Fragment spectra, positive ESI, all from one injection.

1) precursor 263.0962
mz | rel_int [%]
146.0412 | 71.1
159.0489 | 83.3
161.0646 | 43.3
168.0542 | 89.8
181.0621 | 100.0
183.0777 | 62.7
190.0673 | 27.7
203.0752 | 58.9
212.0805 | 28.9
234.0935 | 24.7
Mass differences fit C2H4O2 to 203.0752. No formula scored well. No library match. Energy setting: 30.

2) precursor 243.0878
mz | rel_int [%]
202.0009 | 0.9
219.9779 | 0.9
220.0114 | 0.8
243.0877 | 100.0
Likely metal adduct ion. Energy setting: 10.

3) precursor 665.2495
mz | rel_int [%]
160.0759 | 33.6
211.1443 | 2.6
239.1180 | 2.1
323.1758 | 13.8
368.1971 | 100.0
Tentative formulas, best first: C30H41N4O11S+ 0.18. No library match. Energy setting: 40.

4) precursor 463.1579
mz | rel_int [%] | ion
114.0664 | 2.8 | 
178.2280 | 5.6 | 
187.0023 | 2.6 | 
203.0703 | 4.9 | C12H11O3+
245.0700 | 2.6 | 
251.0229 | 3.5 | 
267.0587 | 3.2 | 
269.0337 | 13.6 | 
287.0452 | 2.7 | 
287.1259 | 100.0 | C15H20NaO4+
C21H28NaO10+; most likely C21H28O10 as [M+Na]+. No structure assigned. Energy setting: 30.

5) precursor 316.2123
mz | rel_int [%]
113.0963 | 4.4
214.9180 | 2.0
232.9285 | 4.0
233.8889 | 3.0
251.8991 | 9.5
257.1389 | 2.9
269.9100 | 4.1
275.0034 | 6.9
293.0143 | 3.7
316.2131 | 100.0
Best ion formula, uncertain: C16H30NO5+. Energy setting: 15.

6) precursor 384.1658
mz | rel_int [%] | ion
207.0993 | 3.1 | 
208.1037 | 4.6 | 
208.1334 | 100.0 | C12H18NO2+
384.1659 | 15.3 | precursor
Best ion formula, uncertain: C18H26NO8+. Class: Organooxygen compounds. Energy setting: 15.
Chance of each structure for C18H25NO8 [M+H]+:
Cc1cc(C2CCCCC2)n(OC2OC(C(=O)O)C(O)C(O)C2O)c(=O)c1, p=0.49
other, p=0.51

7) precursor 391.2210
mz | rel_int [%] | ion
149.0236 | 2.8 | C8H5O3+
169.1338 | 1.5 | C9H17N2O+
191.1158 | 7.4 | C9H16N2NaO+
215.0684 | 2.1 | C11H12NaO3+
215.1072 | 0.8 | C14H15O2+
291.1317 | 1.9 | C13H20N2NaO4+
312.1211 | 6.9 | 
350.0902 | 2.4 | 
368.9601 | 0.6 | 
391.2210 | 100.0 | precursor
C19H32N2NaO5+; most likely C19H32N2O5 as [M+Na]+. No structure assigned. Energy setting: 15.

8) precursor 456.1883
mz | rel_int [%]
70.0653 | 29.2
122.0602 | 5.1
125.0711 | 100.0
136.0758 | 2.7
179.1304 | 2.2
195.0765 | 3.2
Tentative formulas, best first: C22H26N5O6+ 0.73. Top candidate: [M+H]+ of C22H25N5O6. Assuming C22H26N5O6+: main product ions: 125.0711 C6H9N2O+, 122.0602 C7H8NO+, 70.0653 C4H8N+. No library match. Energy setting: 80.

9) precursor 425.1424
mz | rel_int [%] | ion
84.0807 | 7.5 | 
102.1197 | 5.6 | 
137.0574 | 7.4 | C6H10NaO2+
156.0767 | 5.8 | 
210.9729 | 4.8 | C4H3O10+
215.0955 | 5.9 | 
244.7975 | 4.0 | 
249.1102 | 100.0 | C12H18NaO4+
249.1466 | 21.4 | C13H22NaO3+
368.0937 | 6.2 | 
C18H26NaO10+; most likely C18H26O10 as [M+Na]+. No structure assigned. Energy setting: 40.

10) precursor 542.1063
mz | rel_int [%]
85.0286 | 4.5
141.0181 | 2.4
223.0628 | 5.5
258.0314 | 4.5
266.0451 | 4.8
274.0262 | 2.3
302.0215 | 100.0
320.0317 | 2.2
Tentative formulas, best first: C27H21NNaO10+ 0.60. Top candidate: [M+Na]+ of C27H21NO10. Assuming C27H21NNaO10+: fragments: 266.0451 C15H8NO4+, 85.0286 C4H5O2+. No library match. Energy setting: 50.

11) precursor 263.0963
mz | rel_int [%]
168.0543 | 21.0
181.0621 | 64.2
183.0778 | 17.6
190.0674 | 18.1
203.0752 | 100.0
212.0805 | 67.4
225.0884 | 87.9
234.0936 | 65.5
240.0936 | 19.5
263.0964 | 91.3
Mass differences fit C2H4O2 to 203.0752. No formula scored well. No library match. Energy setting: 20.

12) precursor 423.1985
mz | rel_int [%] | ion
84.0809 | 36.9 | C5H10N+
123.0805 | 39.4 | C8H11O+
187.0788 | 51.5 | C9H15O2S+
189.1235 | 26.5 | C8H17N2O3+
206.1540 | 15.0 | C13H20NO+
235.0822 | 100.0 | C10H19O2S2+
247.1305 | 15.8 | C11H23N2S2+
254.1574 | 63.9 | C14H24NOS+
318.1558 | 52.7 | C15H28NO2S2+
359.2001 | 23.1 | C17H31N2O4S+ (CH4OS lost)
C18H35N2O5S2+; most likely C18H34N2O5S2 as [M+H]+. No structure assigned. Class: Carboxylic acids and derivatives. Energy setting: 30.

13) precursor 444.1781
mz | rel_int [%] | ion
120.0809 | 11.0 | C8H10N+
136.0761 | 46.8 | C8H10NO+
166.0865 | 10.9 | C9H12NO2+
205.0979 | 5.9 | C11H13N2O2+
207.8344 | 3.7 | 
234.0764 | 5.8 | C12H12NO4+
251.1032 | 100.0 | C12H15N2O4+
268.0979 | 4.1 | C16H14NO3+
329.0822 | 3.7 | 
439.8464 | 5.8 | 
[M+H]+ of C22H25N3O7; a weak lead is Asp-Tyr-Phe, NC(CC(=O)O)C(=O)NC(Cc1ccc(O)cc1)C(=O)NC(Cc1ccccc1)C(=O)O or something close to it. Energy setting: 30.
Chance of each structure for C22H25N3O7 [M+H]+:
Asp-Tyr-Phe, NC(CC(=O)O)C(=O)NC(Cc1ccc(O)cc1)C(=O)NC(Cc1ccccc1)C(=O)O, p=0.66
other, p=0.34

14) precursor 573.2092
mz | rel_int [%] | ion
118.0653 | 6.4 | C8H8N+
146.0967 | 8.4 | C10H12N+
164.0708 | 6.4 | C9H10NO2+
190.0867 | 39.1 | C11H12NO2+
269.0336 | 16.2 | 
348.1086 | 13.4 | C17H18NO7+
351.1709 | 100.0 | C21H23N2O3+
366.1188 | 20.8 | C17H20NO8+
509.1932 | 7.7 | C27H29N2O8+ (CH2O2 + H2O lost)
527.2030 | 8.3 | C27H31N2O9+ (CH2O2 lost)
[M+H]+ of C28H32N2O11; a weak lead is O=C(CN1C(=O)C(NC(CCc2ccccc2)C(=O)O)CCc2ccccc21)OC1OC(C(=O)O)C(O)C(O)C1O or something close to it. Class: Carboxylic acids and derivatives. Energy setting: 40.
Chance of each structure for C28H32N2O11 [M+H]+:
O=C(CN1C(=O)C(NC(CCc2ccccc2)C(=O)O)CCc2ccccc21)OC1OC(C(=O)O)C(O)C(O)C1O, p=0.35
O=C(O)CN1C(=O)C(NC(CCc2ccccc2)C(=O)OC2OC(C(=O)O)C(O)C(O)C2O)CCc2ccccc21 (in silico), p=0.03
other, p=0.62

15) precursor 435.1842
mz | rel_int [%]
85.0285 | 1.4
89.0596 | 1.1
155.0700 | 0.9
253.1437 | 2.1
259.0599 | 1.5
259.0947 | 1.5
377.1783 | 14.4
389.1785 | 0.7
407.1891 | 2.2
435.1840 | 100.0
Mass differences fit CO to 407.1891. Tentative formulas, best first: C23H31O6S+ 0.51. Assuming C23H31O6S+: fragments: 407.1891 C22H31O5S+, 389.1785 C22H29O4S+, 377.1783 C21H29O4S+, 259.0599 C14H11O5+, 253.1437 C14H21O4+, 155.0700 C8H11O3+, 85.0285 C4H5O2+. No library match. Energy setting: 30.

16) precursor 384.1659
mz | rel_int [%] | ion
119.0494 | 8.4 | C8H7O+
190.1229 | 3.7 | 
207.0994 | 2.4 | 
208.1036 | 3.8 | 
208.1335 | 100.0 | C12H18NO2+
Best ion formula, uncertain: C18H26NO8+. Class: Organooxygen compounds. Energy setting: 25.
Chance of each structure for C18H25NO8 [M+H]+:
Cc1cc(C2CCCCC2)n(OC2OC(C(=O)O)C(O)C(O)C2O)c(=O)c1, p=0.49
other, p=0.51

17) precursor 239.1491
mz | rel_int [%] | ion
56.9647 | 5.2 | 
70.0651 | 4.5 | 
81.0699 | 3.2 | 
84.9600 | 6.1 | 
89.0599 | 100.0 | C4H9O2+
107.0703 | 2.8 | 
133.0859 | 2.8 | 
197.0275 | 3.9 | 
198.0240 | 8.9 | 
218.9292 | 2.5 | 
[M+H]+ of C10H22O6; a weak lead is pentaethylene glycol, OCCOCCOCCOCCOCCO or something close to it. Class: Organooxygen compounds. Energy setting: 40.
Chance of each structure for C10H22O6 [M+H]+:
pentaethylene glycol, OCCOCCOCCOCCOCCO, p=0.43
other, p=0.57

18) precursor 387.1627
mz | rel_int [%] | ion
57.0699 | 4.4 | C4H9+
91.0543 | 3.9 | 
105.0700 | 3.9 | 
133.1012 | 7.2 | C10H13+
178.2270 | 8.4 | 
183.0806 | 6.5 | C13H11O+
196.1124 | 4.3 | 
211.1306 | 100.0 | C10H20NaO3+
211.1804 | 27.7 | 
387.1623 | 11.8 | precursor
C16H28NaO9+; most likely C16H28O9 as [M+Na]+. No structure assigned. This scan alone may not settle the call. Energy setting: 40.

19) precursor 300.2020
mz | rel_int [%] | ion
70.0652 | 6.6 | 
81.0699 | 6.9 | C6H9+
84.0807 | 8.2 | 
89.0599 | 100.0 | C4H9O2+
117.0697 | 8.1 | C9H9+
133.0857 | 12.2 | C6H13O3+
157.0758 | 14.7 | 
159.0802 | 7.6 | C11H11O+
177.0546 | 16.1 | 
209.0809 | 8.9 | 
Tentatively Hexaethylene glycol, OCCOCCOCCOCCOCCOCCO (C12H26O7, [M+NH4]+). Class: Organooxygen compounds. Energy setting: 40.
Chance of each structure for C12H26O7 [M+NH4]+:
Hexaethylene glycol, OCCOCCOCCOCCOCCOCCO, p=0.56
other, p=0.44

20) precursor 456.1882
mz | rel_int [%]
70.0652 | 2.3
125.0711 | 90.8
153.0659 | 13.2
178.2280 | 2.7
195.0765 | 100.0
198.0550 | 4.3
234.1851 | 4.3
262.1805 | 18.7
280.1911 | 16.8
Tentative formulas, best first: C22H26N5O6+ 0.53. Top candidate: [M+H]+ of C22H25N5O6. Assuming C22H26N5O6+: main product ions: 198.0550 C12H8NO2+, 195.0765 C9H11N2O3+, 153.0659 C7H9N2O2+, 125.0711 C6H9N2O+. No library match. Energy setting: 50.

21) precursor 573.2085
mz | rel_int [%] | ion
190.0859 | 10.6 | C11H12NO2+
333.1587 | 8.8 | 
348.1072 | 22.0 | 
351.1702 | 40.8 | C21H23N2O3+
366.1185 | 57.3 | C17H20NO8+
397.1760 | 14.5 | C22H25N2O5+
509.1923 | 70.8 | C27H29N2O8+ (CH2O2 + H2O lost)
527.2022 | 100.0 | C27H31N2O9+ (CH2O2 lost)
555.1981 | 9.0 | C28H31N2O10+ (H2O lost)
573.2074 | 10.2 | precursor
[M+H]+ of C28H32N2O11; a weak lead is O=C(CN1C(=O)C(NC(CCc2ccccc2)C(=O)O)CCc2ccccc21)OC1OC(C(=O)O)C(O)C(O)C1O or something close to it. Class: Carboxylic acids and derivatives. Energy setting: 30.
Chance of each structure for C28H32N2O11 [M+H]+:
O=C(CN1C(=O)C(NC(CCc2ccccc2)C(=O)O)CCc2ccccc21)OC1OC(C(=O)O)C(O)C(O)C1O, p=0.35
O=C(O)CN1C(=O)C(NC(CCc2ccccc2)C(=O)OC2OC(C(=O)O)C(O)C(O)C2O)CCc2ccccc21 (in silico), p=0.03
other, p=0.62

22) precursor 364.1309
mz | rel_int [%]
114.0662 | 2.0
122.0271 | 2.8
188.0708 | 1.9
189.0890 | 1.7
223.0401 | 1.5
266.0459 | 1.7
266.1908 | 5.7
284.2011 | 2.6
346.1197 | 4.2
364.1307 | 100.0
Mass differences fit H2O to 346.1197. Small ions: 114.0662 C4H8N3O+. No formula scored well. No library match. Energy setting: 25.

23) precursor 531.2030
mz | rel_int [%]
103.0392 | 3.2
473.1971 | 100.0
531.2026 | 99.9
Tentative formulas, best first: C31H31O8+ 0.26; C32H27N4O4+ 0.08. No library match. Energy setting: 40.

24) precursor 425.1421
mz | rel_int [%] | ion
249.0760 | 2.1 | 
249.1097 | 100.0 | C12H18NaO4+
249.1459 | 7.4 | C13H22NaO3+
Best ion formula, uncertain: C18H26NaO10+. Energy setting: 30.

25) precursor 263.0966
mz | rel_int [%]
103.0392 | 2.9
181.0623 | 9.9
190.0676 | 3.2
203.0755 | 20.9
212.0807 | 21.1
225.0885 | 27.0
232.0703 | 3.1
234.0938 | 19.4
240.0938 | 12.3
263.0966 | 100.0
Mass differences fit C2H4O2 to 203.0755. Small ions: 103.0392 C4H7O3+. No formula scored well. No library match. Energy setting: 15.

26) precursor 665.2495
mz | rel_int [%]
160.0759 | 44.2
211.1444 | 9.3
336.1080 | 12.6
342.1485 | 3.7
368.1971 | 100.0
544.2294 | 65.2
Tentative formulas, best first: C30H41N4O11S+ 0.18. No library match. Energy setting: 25.

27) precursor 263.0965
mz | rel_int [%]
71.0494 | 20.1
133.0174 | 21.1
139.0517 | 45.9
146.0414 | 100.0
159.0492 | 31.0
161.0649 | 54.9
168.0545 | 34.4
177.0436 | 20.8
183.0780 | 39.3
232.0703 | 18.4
Small ions: 71.0494 C4H7O+. No formula scored well. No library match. Energy setting: 40.

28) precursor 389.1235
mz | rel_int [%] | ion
181.0649 | 2.5 | 
213.0911 | 100.0 | C14H13O2+
C20H21O8+; most likely C20H20O8 as [M+H]+. No structure assigned. Energy setting: 30.

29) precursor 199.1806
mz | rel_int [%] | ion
74.0966 | 19.8 | C4H12N+
100.0759 | 13.8 | C5H10NO+ (C6H13N lost)
116.9621 | 6.0 | 
134.9726 | 5.2 | 
157.9885 | 5.3 | 
158.0030 | 3.0 | 
158.9616 | 3.2 | 
175.9992 | 2.2 | 
181.0971 | 1.6 | 
199.1806 | 100.0 | precursor
C11H23N2O+; most likely C11H22N2O as [M+H]+. No structure assigned. Class: Organic carbonic acids and derivatives. This scan alone may not settle the call. Energy setting: 10.
Chance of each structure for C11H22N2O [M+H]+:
3-cyclohexyl-1,1-diethylurea, CCN(CC)C(=O)NC1CCCCC1, p=0.38
3-(cyclopentylmethyl)-1,1-diethylurea, CCN(CC)C(=O)NCC1CCCC1, p=0.06
other, p=0.56

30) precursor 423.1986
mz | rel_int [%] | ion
84.0810 | 100.0 | C5H10N+
95.0857 | 19.3 | C7H11+
123.0807 | 98.7 | C8H11O+
129.1025 | 25.9 | C6H13N2O+
187.0789 | 54.1 | C9H15O2S+
189.1236 | 25.1 | C8H17N2O3+
206.1542 | 15.8 | C13H20NO+
235.0823 | 38.2 | C10H19O2S2+
238.0389 | 19.2 | 
254.1576 | 33.4 | C14H24NOS+
C18H35N2O5S2+; most likely C18H34N2O5S2 as [M+H]+. No structure assigned. Class: Carboxylic acids and derivatives. Energy setting: 40.

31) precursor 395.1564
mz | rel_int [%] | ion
61.0286 | 13.7 | C2H5O2+
69.0336 | 10.8 | C4H5O+
100.0759 | 12.2 | C5H10NO+
134.0966 | 24.9 | C9H12N+
147.0918 | 100.0 | C9H11N2+
159.0918 | 72.7 | C10H11N2+
173.0711 | 26.1 | C10H9N2O+
173.1074 | 79.2 | C11H13N2+
175.0868 | 13.9 | C10H11N2O+
185.1074 | 23.7 | C12H13N2+
C17H23N4O7+; most likely C17H22N4O7 as [M+H]+. No structure assigned. Energy setting: 60.

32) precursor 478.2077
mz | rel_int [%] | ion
213.0912 | 39.6 | C14H13O2+
389.1234 | 100.0 | C20H21O8+ (C4H11NO lost)
Best ion formula, uncertain: C24H32NO9+. This scan alone may not settle the call. Energy setting: 20.

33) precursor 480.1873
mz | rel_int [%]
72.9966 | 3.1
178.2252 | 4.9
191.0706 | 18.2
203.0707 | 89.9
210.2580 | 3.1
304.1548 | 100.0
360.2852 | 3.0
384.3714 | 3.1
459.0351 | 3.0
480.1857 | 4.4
Mass differences fit C6H8O6 to 304.1548. Tentative formulas, best first: C23H30NO10+ 0.72. Top candidate: [M+NH4]+ of C23H26O10. Assuming C23H30NO10+: fragments: 304.1548 C17H22NO4+, 203.0707 C12H11O3+, 191.0706 C11H11O3+. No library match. Energy setting: 30.

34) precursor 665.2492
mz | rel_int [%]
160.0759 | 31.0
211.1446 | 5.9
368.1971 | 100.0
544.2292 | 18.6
Tentative formulas, best first: C30H41N4O11S+ 0.16. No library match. Energy setting: 30.

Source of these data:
Source given for the study: Homo sapiens
Study: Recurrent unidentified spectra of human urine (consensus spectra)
